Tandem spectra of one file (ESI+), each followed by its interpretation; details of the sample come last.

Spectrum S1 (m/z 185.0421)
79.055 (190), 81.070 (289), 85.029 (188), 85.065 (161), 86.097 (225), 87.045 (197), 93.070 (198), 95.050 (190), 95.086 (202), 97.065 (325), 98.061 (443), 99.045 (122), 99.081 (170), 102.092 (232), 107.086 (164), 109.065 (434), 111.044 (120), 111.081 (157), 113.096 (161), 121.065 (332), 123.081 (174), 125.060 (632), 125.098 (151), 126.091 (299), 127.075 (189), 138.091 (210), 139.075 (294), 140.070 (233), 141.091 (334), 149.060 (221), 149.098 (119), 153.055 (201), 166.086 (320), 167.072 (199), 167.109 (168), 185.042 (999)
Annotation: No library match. No confident formula. Low-mass fragments fit 99.045 C5H7O2+, 87.045 C4H7O2+, 85.065 C5H9O+, 85.029 C4H5O2+. Retention time: 0.7 min.

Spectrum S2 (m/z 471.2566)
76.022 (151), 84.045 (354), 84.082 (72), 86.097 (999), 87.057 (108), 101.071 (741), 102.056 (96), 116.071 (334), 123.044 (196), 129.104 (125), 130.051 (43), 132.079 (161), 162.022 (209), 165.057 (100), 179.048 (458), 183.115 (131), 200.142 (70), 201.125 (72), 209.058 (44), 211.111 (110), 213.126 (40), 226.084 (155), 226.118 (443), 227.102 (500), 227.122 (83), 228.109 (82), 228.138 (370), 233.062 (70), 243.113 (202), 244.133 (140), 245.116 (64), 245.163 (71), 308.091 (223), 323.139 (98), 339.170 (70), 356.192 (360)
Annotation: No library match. No confident formula. Low-mass fragments fit 123.044 C7H7O2+, 116.071 C5H10NO2+, 101.071 C4H9N2O+, 86.097 C5H12N+, 84.045 C4H6NO+. Retention time: 0.7 min.

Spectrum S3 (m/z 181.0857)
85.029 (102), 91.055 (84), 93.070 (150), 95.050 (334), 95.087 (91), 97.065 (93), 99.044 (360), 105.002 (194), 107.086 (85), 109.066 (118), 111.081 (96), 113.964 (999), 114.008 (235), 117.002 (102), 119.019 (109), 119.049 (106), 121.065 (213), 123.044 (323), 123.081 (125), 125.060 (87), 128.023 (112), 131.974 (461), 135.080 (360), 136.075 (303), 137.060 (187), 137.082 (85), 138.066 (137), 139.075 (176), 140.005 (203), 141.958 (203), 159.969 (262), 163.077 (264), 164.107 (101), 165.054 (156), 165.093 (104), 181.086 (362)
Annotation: Ion formula probably C10H13O3+. Retention time: 0.7 min.

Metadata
Source given for the study: environmental samples
MS platform: Q-Exactive
Preparation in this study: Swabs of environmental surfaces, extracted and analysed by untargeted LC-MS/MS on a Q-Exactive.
Material: environmental swab
Setting: human habitat
Title: MS Human Habitat Group 2
